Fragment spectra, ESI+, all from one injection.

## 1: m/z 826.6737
252.268	30
264.268	159 (C18H34N+)
282.278	24
616.599	99
628.599	433
630.615	65 (C42H80NO2+)
646.609	529 (C46H78O+•)
664.618	56
808.659	1000
826.670	277 (precursor)
Assignment: Composition C48H92NO9+; not identified further. (p = 1.00). RT 7.8 min.

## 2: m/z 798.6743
262.256	24
263.255	23
264.266	47
266.278	24
284.295	41 (C18H38NO+)
302.309	29
599.593	26
600.603	49
600.619	26
602.616	23
617.591	25
618.615	671 (C41H80NO2+)
636.628	1000 (C41H82NO3+)
657.578	147
766.654	22
780.660	277
798.677	707 (precursor)
Assignment: Probably HexCer 41:1;O2, C47H91NO8, as [M+H]+. (p = 0.73). RT 7.9 min.

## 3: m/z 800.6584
252.268	47 (C17H34N+)
264.269	198 (C18H34N+)
282.279	32
356.352	34
590.585	126 (C39H76NO2+)
602.584	514 (C40H76NO2+)
604.600	89 (C40H78NO2+)
620.595	653 (C40H78NO3+)
638.605	68 (C40H80NO4+)
782.645	1000
800.656	259 (precursor)
Assignment: Composition C46H90NO9+; not identified further. (p = 1.00). RT 7.8 min.

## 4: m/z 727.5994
59.062	156
184.076	32 (C12H10NO+)
195.037	155
327.217	126 (C18H31O5+)
340.282	29
363.293	44 (C26H37N+•)
389.266	61
426.332	64
439.333	32 (C28H43N2O2+)
454.351	99 (C26H48NO5+)
454.372	66
538.479	72 (C37H62O2+•)
612.553	58
645.509	39 (C43H67NO3+•)
645.535	292 (C43H69N2O2+ (C2H10O3 lost))
667.519	180 (C42H69NO5+•)
727.603	1000 (precursor)
Assignment: Ion formula probably C45H79N2O5+. This ion alone may not settle the call. (p = 0.69). RT 8.1 min.

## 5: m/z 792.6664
252.268	19 (C17H34N+)
264.268	187 (C18H34N+)
282.278	18 (C18H36NO+)
600.605	14 (C41H78NO+)
612.605	110
614.620	31 (C42H80NO+)
630.615	55 (C42H80NO2+)
790.129	8
792.667	1000 (precursor)
Assignment: Tentatively the lipid HexCer 42:2;O2 (C48H91NO8, [M+H-H2O]+). (p = 0.60). RT 8.0 min.

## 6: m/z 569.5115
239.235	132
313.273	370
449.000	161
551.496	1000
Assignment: Composition C35H69O5+; not identified further. A better scan would help confirm this. RT 8.0 min.

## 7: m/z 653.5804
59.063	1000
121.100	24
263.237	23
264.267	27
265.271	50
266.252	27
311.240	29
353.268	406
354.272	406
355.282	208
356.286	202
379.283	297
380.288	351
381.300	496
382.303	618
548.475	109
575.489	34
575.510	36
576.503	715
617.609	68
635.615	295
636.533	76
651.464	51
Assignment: Composition C39H77N2O5+; not identified further. This ion alone may not settle the call. RT 8.0 min.

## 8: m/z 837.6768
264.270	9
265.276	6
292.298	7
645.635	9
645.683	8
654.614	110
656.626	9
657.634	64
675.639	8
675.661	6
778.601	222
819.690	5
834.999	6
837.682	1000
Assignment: Composition C47H95N2NaO6P+; not identified further. RT 8.2 min.

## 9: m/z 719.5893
59.063	144
59.076	23
421.326	23 (C21H45N2O6+)
600.508	54
604.544	108 (C42H70NO+)
719.589	1000 (precursor)
Assignment: Ion formula probably C43H79N2O6+. This ion alone may not settle the call. (p = 0.89). RT 8.2 min.

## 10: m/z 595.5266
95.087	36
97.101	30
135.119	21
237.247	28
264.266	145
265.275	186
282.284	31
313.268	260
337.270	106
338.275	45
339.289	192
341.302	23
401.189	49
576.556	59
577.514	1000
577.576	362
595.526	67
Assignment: Composition C37H71O5+; not identified further. A better scan would help confirm this. RT 8.1 min.

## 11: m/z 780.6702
164.011	9
250.251	9
252.271	7
264.268	140 (C18H34N+)
282.277	9
335.325	12
339.289	18 (C21H39O3+)
354.375	6 (C23H48NO+)
389.316	6
441.242	8
481.400	9
600.609	85 (C41H78NO+)
602.609	9
602.627	8 (C41H80NO+)
617.598	22
618.621	45 (C41H80NO2+)
618.644	16
639.571	9
737.539	67
745.620	25
780.666	1000 (precursor)
Assignment: Likely formula C47H91NO8 ([M+H-H2O]+, ion C47H90NO7+). (p = 0.90). RT 8.2 min.

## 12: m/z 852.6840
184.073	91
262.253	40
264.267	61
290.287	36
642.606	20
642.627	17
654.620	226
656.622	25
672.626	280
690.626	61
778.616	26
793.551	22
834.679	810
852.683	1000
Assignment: Neutral losses: H2O to 834.679, C6H12O6 to 672.626. No formula scored well. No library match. RT 7.9 min.

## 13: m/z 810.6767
252.269	41 (C17H34N+)
264.269	167 (C18H34N+)
282.280	57 (C18H36NO+)
600.607	62 (C41H78NO+)
612.606	274
614.622	65 (C42H80NO+)
630.615	631 (C42H80NO2+)
648.627	125 (C42H82NO3+)
790.125	24
792.666	1000
794.511	27
810.677	170 (precursor)
Assignment: Composition C48H92NO8+; not identified further. (p = 1.00). RT 7.9 min.

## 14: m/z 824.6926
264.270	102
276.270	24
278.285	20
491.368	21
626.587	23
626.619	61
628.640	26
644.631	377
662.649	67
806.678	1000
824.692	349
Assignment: Composition C49H94NO8+; not identified further. RT 8.2 min.

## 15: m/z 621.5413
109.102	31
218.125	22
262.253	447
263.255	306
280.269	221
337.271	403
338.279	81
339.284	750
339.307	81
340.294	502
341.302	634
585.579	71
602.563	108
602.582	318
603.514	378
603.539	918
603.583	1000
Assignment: Composition C39H73O5+; not identified further. This ion alone may not settle the call. RT 8.2 min.

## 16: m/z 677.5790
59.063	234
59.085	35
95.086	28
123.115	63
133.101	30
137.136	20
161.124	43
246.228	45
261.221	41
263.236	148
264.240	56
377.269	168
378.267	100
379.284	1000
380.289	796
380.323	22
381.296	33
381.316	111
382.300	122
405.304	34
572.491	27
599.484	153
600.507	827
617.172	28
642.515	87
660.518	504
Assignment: Ion formula probably C41H77N2O5+. This ion alone may not settle the call. RT 7.8 min.

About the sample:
Source: Mus musculus
Run details: method: positive ion mode; genotype: db/db diabetic; health: diabetic; material: Sciatic Nerve
Data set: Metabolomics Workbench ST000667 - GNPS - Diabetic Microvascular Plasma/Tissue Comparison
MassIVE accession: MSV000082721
